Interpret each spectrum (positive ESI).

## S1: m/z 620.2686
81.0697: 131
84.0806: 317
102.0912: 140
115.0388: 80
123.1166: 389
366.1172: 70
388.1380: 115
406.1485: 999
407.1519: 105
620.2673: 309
Formula candidates: C31H42NO12+ (score 0.76, explains 95%). Assuming C31H42NO12+: assigned ions: 406.1485 C20H24NO8+, 388.1380 C20H22NO7+, 366.1172 C17H20NO8+, 123.1166 C9H15+, 115.0388 C5H7O3+, 81.0697 C6H9+. RT 4.5 min.

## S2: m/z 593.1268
289.0699: 122 [C15H13O6+]
467.1114: 146 [C28H19O7+ (C2H6O6 lost)]
495.1067: 194 [C29H19O8+ (CH6O5 lost)]
511.1012: 181 [C29H19O9+ (CH6O4 lost)]
513.1170: 447 [C29H21O9+ (CH4O4 lost)]
539.0962: 525 [C30H19O10+ (3 H2O lost)]
540.1000: 154
557.1061: 999 [C30H21O11+ (2 H2O lost)]
558.1095: 217
575.1179: 354 [C30H23O12+ (H2O lost)]
Ion C30H25O13+, likely [M+H]+ of C30H24O13; structure open. Estimated probability 0.85. RT 5.1 min.

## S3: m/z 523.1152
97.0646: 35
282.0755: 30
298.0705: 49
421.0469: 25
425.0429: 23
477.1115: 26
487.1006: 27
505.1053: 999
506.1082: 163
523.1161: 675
Formula candidates: C26H23N2O8S+ (score 0.45, explains 79%). Losses from the precursor: H2O to 505.1053. RT 4.9 min.

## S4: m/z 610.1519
272.0667: 280 [C15H12O5+•]
273.0750: 813 [C15H13O5+]
289.0700: 833 [C15H13O6+]
303.0311: 290
495.1062: 403 [C29H19O8+ (CH9NO5 lost)]
513.1172: 999 [C29H21O9+ (CH7NO4 lost)]
531.1282: 410 [C29H23O10+ (CH5NO3 lost)]
539.0967: 253 [C30H19O10+ (H9NO3 lost)]
557.1061: 753 [C30H21O11+ (2 H2O + NH3 lost)]
575.1171: 438 [C30H23O12+ (H2O + NH3 lost)]
Ion formula probably C30H28NO13+. This ion alone may not settle the call. Estimated probability 0.64. RT 5.1 min.

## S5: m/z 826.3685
392.0656: 631 [C10H18NO15+]
393.0681: 80
406.0937: 756
407.0968: 102
448.1281: 541 [C14H26NO15+]
449.1314: 86
539.1962: 115 [C22H35O15+]
570.2133: 999 [C23H38O16+•]
571.2167: 240
629.2629: 198 [C26H45O17+ (C10H15NO3 lost)]
Ion formula probably C36H60NO20+. This ion alone may not settle the call. Estimated probability 0.54. RT 4.8 min.

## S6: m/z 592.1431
243.0647: 332 [C14H11O4+]
275.0364: 758
295.0595: 447 [C17H11O5+]
303.0316: 464
439.1169: 303 [C27H19O6+ (C3H7NO6 lost)]
457.1274: 658 [C27H21O7+ (C3H5NO5 lost)]
467.1115: 626 [C28H19O7+ (C2H7NO5 lost)]
469.1272: 339 [C28H21O7+ (C2H5NO5 lost)]
485.1221: 999 [C28H21O8+ (C2H5NO4 lost)]
513.1173: 417 [C29H21O9+ (CH5NO3 lost)]
Ion formula probably C30H26NO12+. Estimated probability 0.76. RT 4.6 min.

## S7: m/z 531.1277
259.0594: 146 [C14H11O5+]
441.1327: 250 [C27H21O6+ (C2H2O4 lost)]
457.1275: 180 [C27H21O7+ (C2H2O3 lost)]
459.1428: 282 [C27H23O7+ (C2O3 lost)]
467.1115: 164 [C28H19O7+ (CH2O2 + H2O lost)]
469.1273: 194 [C28H21O7+ (CH2O3 lost)]
485.1220: 165 [C28H21O8+ (CH2O2 lost)]
495.1067: 122 [C29H19O8+ (2 H2O lost)]
513.1179: 367 [C29H21O9+ (H2O lost)]
531.1283: 999 [C29H23O10+ (precursor)]
Ion C29H23O10+, likely [M+H]+ of C29H22O10; structure open. Estimated probability 0.85. RT 4.8 min.

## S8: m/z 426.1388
217.0855: 193 [C13H13O3+]
219.0647: 151 [C12H11O4+]
243.0648: 234 [C14H11O4+ (C5H13NO6 lost)]
261.0753: 483 [C14H13O5+ (C5H11NO5 lost)]
263.0545: 136 [C13H11O6+ (C6H13NO4 lost)]
266.1938: 79
277.0701: 71 [C14H13O6+ (C5H11NO4 lost)]
287.0547: 89
305.0648: 999 [C15H13O7+ (C4H11NO3 lost)]
306.0682: 93
Ion formula probably C19H24NO10+. Estimated probability 0.69. RT 5.0 min.

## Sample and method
Species: Alternaria
Acquired on: Q Exactive
Study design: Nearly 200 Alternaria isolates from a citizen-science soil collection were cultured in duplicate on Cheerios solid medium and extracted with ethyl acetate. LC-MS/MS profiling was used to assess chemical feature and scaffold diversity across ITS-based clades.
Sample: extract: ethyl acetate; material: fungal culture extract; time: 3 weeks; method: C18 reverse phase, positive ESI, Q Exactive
Title: Chemical and Genetic Fungal Diversity
Keywords: LCMS, ALTERNARIA
